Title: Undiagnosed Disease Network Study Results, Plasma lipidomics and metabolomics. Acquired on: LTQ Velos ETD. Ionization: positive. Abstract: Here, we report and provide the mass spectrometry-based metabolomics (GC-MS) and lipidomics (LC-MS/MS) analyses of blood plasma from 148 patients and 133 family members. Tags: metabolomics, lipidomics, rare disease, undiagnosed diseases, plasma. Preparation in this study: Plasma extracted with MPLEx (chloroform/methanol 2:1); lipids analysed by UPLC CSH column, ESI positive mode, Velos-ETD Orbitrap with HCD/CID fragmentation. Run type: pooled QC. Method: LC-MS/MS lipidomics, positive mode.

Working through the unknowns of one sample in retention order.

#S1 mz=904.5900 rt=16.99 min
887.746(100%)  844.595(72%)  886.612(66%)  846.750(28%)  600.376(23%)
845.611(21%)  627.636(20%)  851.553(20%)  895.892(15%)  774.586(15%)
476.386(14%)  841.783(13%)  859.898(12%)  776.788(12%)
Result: Tentative composition C47H87NO13P+.

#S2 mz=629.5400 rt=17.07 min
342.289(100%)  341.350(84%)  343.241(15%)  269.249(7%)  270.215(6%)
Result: Tentative composition C41H71O4+. What was isolated is the M+2 isotope of that ion.

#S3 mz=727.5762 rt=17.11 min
184.051(100%) [C12H8O2+•]  668.542(26%)  709.716(13%)
Result: Likely formula C41H79N2O6P ([M+H]+, ion C41H80N2O6P+). Class: Sphingolipids. A better scan would help confirm this. Confidence 0.77.

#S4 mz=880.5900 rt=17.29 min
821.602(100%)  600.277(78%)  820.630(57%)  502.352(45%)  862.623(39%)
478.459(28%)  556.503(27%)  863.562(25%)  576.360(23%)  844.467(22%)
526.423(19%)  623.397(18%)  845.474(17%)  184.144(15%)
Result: Tentative composition C45H87NO13P+. A better scan would help confirm this.

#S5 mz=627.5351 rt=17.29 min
341.306(100%) [C21H41O3+]  95.085(38%) [C7H11+]  627.536(29%) [precursor]  119.086(26%) [C9H11+]  91.054(25%) [C7H7+]
109.101(25%) [C8H13+]  133.101(22%) [C10H13+]  203.180(19%) [C15H23+]  105.070(19%) [C8H9+]  93.070(15%) [C7H9+]
97.101(13%) [C7H13+]  123.117(13%) [C9H15+]  131.086(10%) [C10H11+]  395.316(10%) [C24H43O4+]
Result: Tentative composition C41H71O4+.

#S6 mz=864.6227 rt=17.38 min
806.635(100%) [C44H88NO11+]  804.656(29%) [C45H90NO10+]  779.618(28%)  808.485(22%)  847.689(21%)
805.591(19%)  604.697(19%)  524.305(11%) [C24H46NO11+]  846.616(9%) [C46H88NO10S+]  525.391(8%)
803.569(7%) [C44H83O10S+]  802.531(7%)  681.753(7%)  679.360(6%)
Result: Tentative composition C46H90NO11S+. A better scan would help confirm this. Confidence 0.71.

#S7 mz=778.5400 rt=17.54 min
595.471(100%)  146.982(56%) [C2H5NaO4P+]  719.464(47%) [C39H69NaO8P+]  573.489(32%)  778.537(25%) [precursor]
Result: Tentative composition C42H78NNaO8P+. Confidence 0.51.

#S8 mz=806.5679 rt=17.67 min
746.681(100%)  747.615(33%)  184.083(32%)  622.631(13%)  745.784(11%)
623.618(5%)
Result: Tentative composition C46H81NO8P+. A better scan would help confirm this. Much of the strong signal is not assigned to this ion.

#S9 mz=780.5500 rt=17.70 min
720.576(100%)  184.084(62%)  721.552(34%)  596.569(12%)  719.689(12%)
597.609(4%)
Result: Tentative composition C44H79NO8P+.

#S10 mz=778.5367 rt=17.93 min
595.471(100%)  146.982(59%) [C2H5NaO4P+]  573.489(27%)  719.464(21%) [C39H69NaO8P+]  184.074(9%)
778.537(6%) [precursor]  463.223(5%) [C23H37NaO6P+]  313.275(4%) [C19H37O3+]
Result: Tentative composition C42H78NNaO8P+. Class: Glycerophospholipids. Confidence 0.51.

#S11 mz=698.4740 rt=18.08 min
655.467(100%) [C35H69NaO7P+]  557.487(30%)  163.971(9%)  575.518(5%)
Result: Likely formula C36H70NO8P ([M+Na]+, ion C36H70NNaO8P+). A better scan would help confirm this. Confidence 0.93.

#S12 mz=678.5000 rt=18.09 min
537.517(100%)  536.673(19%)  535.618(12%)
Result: Tentative composition C44H69ClNO2+. A better scan would help confirm this. Much of the strong signal is not assigned to this ion.

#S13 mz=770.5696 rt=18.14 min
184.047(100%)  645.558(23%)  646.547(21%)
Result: Tentative composition C43H81NO8P+.

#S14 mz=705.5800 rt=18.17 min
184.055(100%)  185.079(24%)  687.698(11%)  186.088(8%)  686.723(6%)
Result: Tentative composition C40H82O7P+. A better scan would help confirm this. Much of the strong signal is not assigned to this ion.

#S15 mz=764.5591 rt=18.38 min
184.065(100%)  623.624(21%)  524.373(10%) [C26H55NO7P+]  734.353(5%)
Result: Tentative composition C44H79NO7P+. Confidence 0.66.
